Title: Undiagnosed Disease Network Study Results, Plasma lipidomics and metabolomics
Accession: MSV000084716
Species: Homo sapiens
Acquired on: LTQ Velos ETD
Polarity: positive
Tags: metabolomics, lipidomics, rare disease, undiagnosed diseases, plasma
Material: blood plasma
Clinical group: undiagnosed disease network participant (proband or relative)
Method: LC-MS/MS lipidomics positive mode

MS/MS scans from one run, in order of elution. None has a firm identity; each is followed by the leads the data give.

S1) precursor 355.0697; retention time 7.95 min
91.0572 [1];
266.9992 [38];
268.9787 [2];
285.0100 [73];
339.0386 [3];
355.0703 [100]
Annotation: Likely siloxane background ion.

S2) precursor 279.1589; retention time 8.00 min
95.0853 [6] C7H11+;
109.1008 [4];
121.1021 [2];
123.1172 [3];
135.1164 [2];
137.1322 [4];
149.0234 [100] C8H5O3+;
173.1325 [3];
195.1345 [2];
209.1539 [2];
229.9230 [5];
239.9219 [5];
249.9035 [2];
261.2215 [4]
Annotation: [M+H]+ of C16H22O4; a weak lead is Dibutyl phthalate, CCCCOC(=O)c1ccccc1C(=O)OCCCC or something close to it. Class: Benzene and substituted derivatives.
Ranked candidates for C16H22O4 [M+H]+: Dibutyl phthalate, CCCCOC(=O)c1ccccc1C(=O)OCCCC, p=0.50; Diisobutyl phthalate, CC(C)COC(=O)c1ccccc1C(=O)OCC(C)C, p=0.07; MEHP, CCCCC(CC)COC(=O)c1ccccc1C(=O)O, p=0.05; other, p=0.38

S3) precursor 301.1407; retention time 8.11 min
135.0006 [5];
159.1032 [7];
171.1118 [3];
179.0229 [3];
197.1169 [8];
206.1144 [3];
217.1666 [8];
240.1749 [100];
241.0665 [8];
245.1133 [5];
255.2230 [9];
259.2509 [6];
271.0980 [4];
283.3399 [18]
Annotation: Ion formula C16H22NaO4+; adduct and structure open. Another ion of the same compound would help confirm this. Much of the strong signal is not assigned to this ion.

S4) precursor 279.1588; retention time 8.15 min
95.0854 [5] C7H11+;
109.1011 [4] C8H13+;
137.1329 [4];
149.0234 [100] C8H5O3+;
173.1329 [2];
209.1551 [2];
223.1674 [1];
229.9235 [8];
239.9221 [2];
261.2216 [2];
279.1562 [1] C16H23O4+ (precursor)
Annotation: [M+H]+ of C16H22O4; a weak lead is Dibutyl phthalate, CCCCOC(=O)c1ccccc1C(=O)OCCCC or something close to it.
Ranked candidates for C16H22O4 [M+H]+: Dibutyl phthalate, CCCCOC(=O)c1ccccc1C(=O)OCCCC, p=0.51; Diisobutyl phthalate, CC(C)COC(=O)c1ccccc1C(=O)OCC(C)C, p=0.07; MEHP, CCCCC(CC)COC(=O)c1ccccc1C(=O)O, p=0.05; other, p=0.37

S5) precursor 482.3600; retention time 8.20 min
104.1069 [100] C5H14NO+;
125.0000 [4] C2H6O4P+;
184.0736 [21] C5H15NO4P+;
482.3606 [68] C24H53NO6P+ (precursor)
Annotation: Likely the lipid LPC O-16:0 (C24H52NO6P, [M+H]+).

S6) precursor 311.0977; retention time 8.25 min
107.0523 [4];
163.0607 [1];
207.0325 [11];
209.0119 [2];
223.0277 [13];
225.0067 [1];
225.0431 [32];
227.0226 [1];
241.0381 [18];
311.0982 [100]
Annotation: Likely siloxane background ion.

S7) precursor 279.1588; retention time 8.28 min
95.0854 [6] C7H11+;
109.1013 [3];
123.1167 [4] C9H15+;
137.1323 [4];
149.0233 [100] C8H5O3+;
151.1479 [2];
178.8424 [1];
207.9015 [1];
209.1546 [2];
229.9239 [6];
239.9229 [2];
248.8148 [1];
261.2201 [3];
279.1566 [3] C16H23O4+ (precursor)
Annotation: [M+H]+ of C16H22O4; a weak lead is Dibutyl phthalate, CCCCOC(=O)c1ccccc1C(=O)OCCCC or something close to it. Class: Benzene and substituted derivatives.
Ranked candidates for C16H22O4 [M+H]+: Dibutyl phthalate, CCCCOC(=O)c1ccccc1C(=O)OCCCC, p=0.51; Diisobutyl phthalate, CC(C)COC(=O)c1ccccc1C(=O)OCC(C)C, p=0.07; MEHP, CCCCC(CC)COC(=O)c1ccccc1C(=O)O, p=0.05; other, p=0.37

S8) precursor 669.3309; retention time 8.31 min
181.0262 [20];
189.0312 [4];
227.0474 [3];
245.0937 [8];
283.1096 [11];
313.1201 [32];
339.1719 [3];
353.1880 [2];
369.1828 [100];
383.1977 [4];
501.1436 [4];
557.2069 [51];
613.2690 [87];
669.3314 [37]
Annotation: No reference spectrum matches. Candidate ion formulas, none certain: C34H55O9P2+ 0.17; C41H46N2NaO5+ 0.12. Losses from the precursor: C4H8 to 613.2690.

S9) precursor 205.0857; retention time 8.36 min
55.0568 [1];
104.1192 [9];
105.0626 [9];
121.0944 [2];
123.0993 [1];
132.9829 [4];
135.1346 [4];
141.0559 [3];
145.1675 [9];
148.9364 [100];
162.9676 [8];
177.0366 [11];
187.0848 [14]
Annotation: Best ion formula, uncertain: C12H13O3+. This scan alone may not settle the call. Much of the strong signal is not assigned to this ion.

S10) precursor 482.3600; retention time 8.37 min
104.1069 [100] C5H14NO+;
124.9999 [3];
133.0860 [4];
167.9798 [3];
177.1123 [1];
184.0734 [20] C5H15NO4P+;
283.1748 [2];
421.2092 [8];
464.3471 [1]
Annotation: Likely the lipid LPC O-16:0 (C24H52NO6P, [M+H]+).

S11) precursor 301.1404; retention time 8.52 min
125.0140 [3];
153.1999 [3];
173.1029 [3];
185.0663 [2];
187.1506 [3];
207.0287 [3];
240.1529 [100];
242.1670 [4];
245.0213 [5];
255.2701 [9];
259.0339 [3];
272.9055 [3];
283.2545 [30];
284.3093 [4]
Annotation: Best ion formula, uncertain: C16H22NaO4+. This scan alone may not settle the call. Much of the strong signal is not assigned to this ion.

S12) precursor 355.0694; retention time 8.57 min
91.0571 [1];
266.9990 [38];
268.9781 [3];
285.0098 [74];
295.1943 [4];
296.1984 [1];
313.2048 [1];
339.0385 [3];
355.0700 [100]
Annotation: Likely siloxane background ion.

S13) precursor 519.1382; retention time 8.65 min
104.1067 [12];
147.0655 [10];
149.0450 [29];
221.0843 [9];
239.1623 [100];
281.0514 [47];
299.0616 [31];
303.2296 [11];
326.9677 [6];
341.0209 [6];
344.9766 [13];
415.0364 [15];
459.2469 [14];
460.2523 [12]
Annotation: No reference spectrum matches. Formula: undetermined. Small ions: 147.0655 C6H11O4+, 104.1067 C5H14NO+.

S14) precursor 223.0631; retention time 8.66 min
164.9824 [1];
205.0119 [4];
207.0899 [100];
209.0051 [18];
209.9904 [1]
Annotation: Likely siloxane background ion. This scan alone may not settle the call.

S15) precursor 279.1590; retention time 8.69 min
95.0854 [5] C7H11+;
109.1008 [2];
123.1168 [4] C9H15+;
135.1173 [1];
137.1325 [3];
138.0834 [1];
149.0234 [100] C8H5O3+;
149.1187 [1];
151.1484 [2];
163.1480 [1];
229.9228 [2];
232.1877 [1];
261.2228 [2]
Annotation: [M+H]+ of C16H22O4; a weak lead is Dibutyl phthalate, CCCCOC(=O)c1ccccc1C(=O)OCCCC or something close to it.
Ranked candidates for C16H22O4 [M+H]+: Dibutyl phthalate, CCCCOC(=O)c1ccccc1C(=O)OCCCC, p=0.51; Diisobutyl phthalate, CC(C)COC(=O)c1ccccc1C(=O)OCC(C)C, p=0.07; MEHP, CCCCC(CC)COC(=O)c1ccccc1C(=O)O, p=0.05; other, p=0.37

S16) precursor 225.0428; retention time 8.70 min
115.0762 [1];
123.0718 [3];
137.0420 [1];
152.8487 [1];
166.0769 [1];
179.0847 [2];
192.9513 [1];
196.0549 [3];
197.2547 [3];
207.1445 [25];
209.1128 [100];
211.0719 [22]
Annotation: Likely inorganic or metal-containing ion. This scan alone may not settle the call.

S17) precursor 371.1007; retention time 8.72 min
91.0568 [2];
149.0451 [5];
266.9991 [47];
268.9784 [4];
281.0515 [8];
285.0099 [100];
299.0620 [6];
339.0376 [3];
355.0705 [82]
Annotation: Likely siloxane background ion. This scan alone may not settle the call.

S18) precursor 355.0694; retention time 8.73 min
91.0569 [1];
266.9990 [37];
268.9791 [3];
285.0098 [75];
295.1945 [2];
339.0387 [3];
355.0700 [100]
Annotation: Likely siloxane background ion.

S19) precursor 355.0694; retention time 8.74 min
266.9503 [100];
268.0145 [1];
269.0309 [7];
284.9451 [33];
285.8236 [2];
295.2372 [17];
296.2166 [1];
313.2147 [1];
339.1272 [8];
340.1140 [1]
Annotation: Likely siloxane background ion. This scan alone may not settle the call.

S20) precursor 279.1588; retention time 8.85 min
95.0852 [3];
123.1163 [1];
137.1328 [2];
149.0234 [100] C8H5O3+;
151.1457 [1];
175.9948 [1];
229.9229 [3];
239.9194 [1];
261.2235 [1];
279.1568 [3] C16H23O4+ (precursor)
Annotation: C16H23O4+; most likely C16H22O4 as [M+H]+. No structure assigned. Class: Benzene and substituted derivatives.
Ranked candidates for C16H22O4 [M+H]+: Dibutyl phthalate, CCCCOC(=O)c1ccccc1C(=O)OCCCC, p=0.30; Diisobutyl phthalate, CC(C)COC(=O)c1ccccc1C(=O)OCC(C)C, p=0.08; MEHP, CCCCC(CC)COC(=O)c1ccccc1C(=O)O, p=0.05; Octyl hydrogen phthalate, CCCCCCCCOC(=O)c1ccccc1C(=O)O, p=0.05; other, p=0.52

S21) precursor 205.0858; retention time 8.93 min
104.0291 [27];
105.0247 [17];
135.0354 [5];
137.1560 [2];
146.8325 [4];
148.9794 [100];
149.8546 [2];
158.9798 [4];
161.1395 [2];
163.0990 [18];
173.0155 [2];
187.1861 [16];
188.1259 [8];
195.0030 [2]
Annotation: Best ion formula, uncertain: C12H13O3+. This scan alone may not settle the call. Much of the strong signal is not assigned to this ion.

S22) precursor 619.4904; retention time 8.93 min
303.2296 [1];
321.2119 [1];
337.2358 [3] C18H34NaO4+;
338.2430 [1];
339.2510 [59] C18H36NaO4+;
340.2545 [3];
619.4907 [100] C36H68NaO6+ (precursor)
Annotation: Best ion formula, uncertain: C36H68NaO6+.

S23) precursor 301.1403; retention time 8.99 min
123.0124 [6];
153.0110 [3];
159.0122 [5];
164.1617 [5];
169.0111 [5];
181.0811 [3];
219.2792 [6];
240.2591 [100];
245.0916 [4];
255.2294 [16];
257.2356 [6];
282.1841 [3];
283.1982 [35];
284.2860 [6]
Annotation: Best ion formula, uncertain: C16H22NaO4+. This scan alone may not settle the call. Much of the strong signal is not assigned to this ion.

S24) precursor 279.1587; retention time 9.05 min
95.0858 [3];
137.1337 [2];
149.0234 [100] C8H5O3+;
165.1629 [1];
198.7640 [1];
236.9424 [1]
Annotation: [M+H]+ of C16H22O4; a weak lead is Dibutyl phthalate, CCCCOC(=O)c1ccccc1C(=O)OCCCC or something close to it. Class: Benzene and substituted derivatives.
Ranked candidates for C16H22O4 [M+H]+: Dibutyl phthalate, CCCCOC(=O)c1ccccc1C(=O)OCCCC, p=0.52; Diisobutyl phthalate, CC(C)COC(=O)c1ccccc1C(=O)OCC(C)C, p=0.07; MEHP, CCCCC(CC)COC(=O)c1ccccc1C(=O)O, p=0.05; other, p=0.36

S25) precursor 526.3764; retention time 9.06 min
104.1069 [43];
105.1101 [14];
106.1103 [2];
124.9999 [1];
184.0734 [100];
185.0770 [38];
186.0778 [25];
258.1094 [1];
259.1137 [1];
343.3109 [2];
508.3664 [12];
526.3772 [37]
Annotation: Ion formula C26H55NO7P+; adduct and structure open. Class: Glycerophospholipids. What was isolated is the M+2 isotope of that ion.

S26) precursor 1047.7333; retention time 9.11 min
104.1069 [52] C5H14NO+;
124.9999 [3];
184.0734 [91] C5H15NO4P+;
258.1103 [3];
341.3051 [3];
506.3607 [17] C26H53NO6P+;
524.3715 [100];
538.3880 [2]
Annotation: Ion formula C52H109N2O14P2+; adduct and structure open. Class: Glycerophospholipids.

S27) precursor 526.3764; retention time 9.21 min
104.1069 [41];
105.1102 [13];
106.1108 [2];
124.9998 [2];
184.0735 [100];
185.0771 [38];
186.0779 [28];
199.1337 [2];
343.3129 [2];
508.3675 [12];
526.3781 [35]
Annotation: Ion formula C26H55NO7P+; adduct and structure open. Class: Glycerophospholipids. What was isolated is the M+2 isotope of that ion.

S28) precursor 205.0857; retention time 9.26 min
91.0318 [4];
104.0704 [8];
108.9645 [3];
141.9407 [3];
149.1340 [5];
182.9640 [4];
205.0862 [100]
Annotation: Best ion formula, uncertain: C12H13O3+. This scan alone may not settle the call.

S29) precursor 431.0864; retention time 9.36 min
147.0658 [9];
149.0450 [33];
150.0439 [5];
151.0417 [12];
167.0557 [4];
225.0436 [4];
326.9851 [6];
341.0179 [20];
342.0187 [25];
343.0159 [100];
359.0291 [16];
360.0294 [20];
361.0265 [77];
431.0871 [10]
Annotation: Likely metal adduct ion.
